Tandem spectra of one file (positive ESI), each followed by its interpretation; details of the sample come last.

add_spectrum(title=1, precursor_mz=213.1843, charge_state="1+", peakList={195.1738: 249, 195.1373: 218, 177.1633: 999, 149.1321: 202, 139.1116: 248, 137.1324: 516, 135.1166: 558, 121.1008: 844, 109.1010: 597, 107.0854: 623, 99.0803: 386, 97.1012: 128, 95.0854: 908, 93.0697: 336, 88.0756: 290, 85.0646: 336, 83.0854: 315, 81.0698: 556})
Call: Main product ions: 177.1633 C13H21+, 135.1166 C10H15+, 109.1010 C8H13+, 107.0854 C8H11+, 95.0854 C7H11+, 81.0698 C6H9+. C13H25O2+; most likely C13H24O2 as [M+H]+. No structure assigned. RT 172 s.

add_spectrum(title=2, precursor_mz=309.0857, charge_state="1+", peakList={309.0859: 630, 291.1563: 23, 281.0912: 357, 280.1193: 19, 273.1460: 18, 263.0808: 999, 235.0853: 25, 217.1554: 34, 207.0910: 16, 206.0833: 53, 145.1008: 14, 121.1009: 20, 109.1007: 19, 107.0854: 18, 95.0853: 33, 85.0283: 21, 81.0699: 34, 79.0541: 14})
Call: Fragments: 281.0912 C16H13N2O3+, 263.0808 C16H11N2O2+. Likely Flazin, O=C(O)c1cc2c([nH]c3ccccc32)c(-c2ccc(CO)o2)n1 (C17H12N2O4, [M+H]+). RT 180 s.
Chance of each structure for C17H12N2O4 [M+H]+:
- Flazin, O=C(O)c1cc2c([nH]c3ccccc32)c(-c2ccc(CO)o2)n1 0.75
- other 0.25

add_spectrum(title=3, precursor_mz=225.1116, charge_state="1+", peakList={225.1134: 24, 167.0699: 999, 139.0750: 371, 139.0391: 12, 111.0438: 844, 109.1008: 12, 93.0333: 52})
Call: Assigned ions: 167.0699 C9H11O3+, 139.0750 C8H11O2+, 111.0438 C6H7O2+, 93.0333 C6H5O+. Tentatively CCOc1cc(C2OCC(C)O2)ccc1O (C12H16O4, [M+H]+). Class: Phenol ethers. RT 183 s.
Chance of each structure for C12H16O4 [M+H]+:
- CCOc1cc(C2OCC(C)O2)ccc1O 0.63
- 3-ethoxy-4-(ethoxymethoxy)benzaldehyde, CCOCOc1ccc(C=O)cc1OCC 0.04
- CCOc1cc(C=O)ccc1OC(C)CO (in silico) 0.03
- other 0.30

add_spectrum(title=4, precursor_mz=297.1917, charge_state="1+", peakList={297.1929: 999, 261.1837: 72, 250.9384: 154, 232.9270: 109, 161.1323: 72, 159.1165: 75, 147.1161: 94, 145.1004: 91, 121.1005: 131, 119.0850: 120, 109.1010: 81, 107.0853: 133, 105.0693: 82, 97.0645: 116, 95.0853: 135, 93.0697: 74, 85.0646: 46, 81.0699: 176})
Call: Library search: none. No formula scored well. Low-mass fragments fit 147.1161 C11H15+, 145.1004 C11H13+, 121.1005 C9H13+, 119.0850 C9H11+, 107.0853 C8H11+, 97.0645 C6H9O+, 95.0853 C7H11+, 81.0699 C6H9+. RT 194 s.

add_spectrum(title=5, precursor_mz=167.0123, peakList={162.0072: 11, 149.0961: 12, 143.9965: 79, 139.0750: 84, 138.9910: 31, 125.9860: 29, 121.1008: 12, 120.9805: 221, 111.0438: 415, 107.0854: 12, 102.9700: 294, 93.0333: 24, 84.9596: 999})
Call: Reads as calcium adduct ion (CaC5H7N2O2+). RT 197 s.

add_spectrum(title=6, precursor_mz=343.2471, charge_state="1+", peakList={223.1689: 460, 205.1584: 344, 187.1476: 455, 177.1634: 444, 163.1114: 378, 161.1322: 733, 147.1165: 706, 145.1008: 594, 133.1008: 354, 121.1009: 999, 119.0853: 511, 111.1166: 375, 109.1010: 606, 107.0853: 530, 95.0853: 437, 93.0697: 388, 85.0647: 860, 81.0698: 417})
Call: Peaks explained: 161.1322 C12H17+, 121.1009 C9H13+, 85.0647 C5H9O+. Tentative composition C19H35O5+. RT 198 s.

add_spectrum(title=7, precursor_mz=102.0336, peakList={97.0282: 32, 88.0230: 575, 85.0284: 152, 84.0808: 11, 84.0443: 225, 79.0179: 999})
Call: Ion formula C7H4N+; adduct and structure open. Another ion of the same compound would help confirm this. Some main peaks are unassigned, so the spectrum may be mixed. RT 208 s.

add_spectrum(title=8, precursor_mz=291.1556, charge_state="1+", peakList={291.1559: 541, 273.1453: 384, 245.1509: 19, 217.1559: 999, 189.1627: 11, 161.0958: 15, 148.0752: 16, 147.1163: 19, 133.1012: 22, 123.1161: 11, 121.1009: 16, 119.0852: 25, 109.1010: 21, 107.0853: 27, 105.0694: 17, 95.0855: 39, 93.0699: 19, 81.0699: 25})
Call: Fragment formulas: 273.1453 C15H22NaO3+, 217.1559 C13H22NaO+. C15H24NaO4+; most likely C15H24O4 as [M+Na]+. No structure assigned. RT 213 s.

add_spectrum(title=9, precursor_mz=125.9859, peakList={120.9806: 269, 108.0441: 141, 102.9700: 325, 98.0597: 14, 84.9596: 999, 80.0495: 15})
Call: Reads as calcium adduct ion (CaC3H4NO2+). RT 218 s.

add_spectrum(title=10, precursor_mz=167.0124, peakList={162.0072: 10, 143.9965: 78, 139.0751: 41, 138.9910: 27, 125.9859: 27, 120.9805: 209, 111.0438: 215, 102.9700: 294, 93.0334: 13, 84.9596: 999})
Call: Reads as inorganic or metal-containing ion. RT 219 s.

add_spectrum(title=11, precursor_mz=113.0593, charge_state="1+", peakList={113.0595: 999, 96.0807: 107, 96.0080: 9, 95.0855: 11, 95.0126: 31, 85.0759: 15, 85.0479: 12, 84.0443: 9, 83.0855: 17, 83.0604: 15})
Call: Tentative composition C6H9O2+. RT 236 s.

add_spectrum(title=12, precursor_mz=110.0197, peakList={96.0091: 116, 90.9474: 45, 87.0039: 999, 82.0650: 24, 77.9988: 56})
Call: Reads as magnesium adduct ion (MgC2H4N3O+). RT 242 s.

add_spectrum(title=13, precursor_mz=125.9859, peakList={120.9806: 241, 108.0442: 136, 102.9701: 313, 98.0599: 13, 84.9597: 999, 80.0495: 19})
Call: Reads as calcium adduct ion (CaC3H4NO2+). RT 248 s.

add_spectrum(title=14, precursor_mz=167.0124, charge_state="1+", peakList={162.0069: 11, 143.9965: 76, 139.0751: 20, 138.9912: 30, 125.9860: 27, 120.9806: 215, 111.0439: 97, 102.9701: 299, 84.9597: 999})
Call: Reads as inorganic or metal-containing ion. RT 255 s.

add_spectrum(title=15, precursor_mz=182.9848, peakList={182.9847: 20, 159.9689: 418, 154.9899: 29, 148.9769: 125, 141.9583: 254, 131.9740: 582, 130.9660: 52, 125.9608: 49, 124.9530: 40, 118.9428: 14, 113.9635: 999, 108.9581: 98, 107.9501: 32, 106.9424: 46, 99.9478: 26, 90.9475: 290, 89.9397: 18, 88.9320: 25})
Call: Reads as iron adduct ion (FeC5H7N2O2+). RT 263 s.

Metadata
Instrument: Q Exactive
Preparation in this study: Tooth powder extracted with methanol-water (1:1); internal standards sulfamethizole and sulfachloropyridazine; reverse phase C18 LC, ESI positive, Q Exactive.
Sample: extract: methanol-water (1:1); run type: standard; material: tobacco stain extract; method: C18 reverse phase, ESI positive, Q Exactive
Project: phase2 1000 teeth
Tags: Teeth, Stains
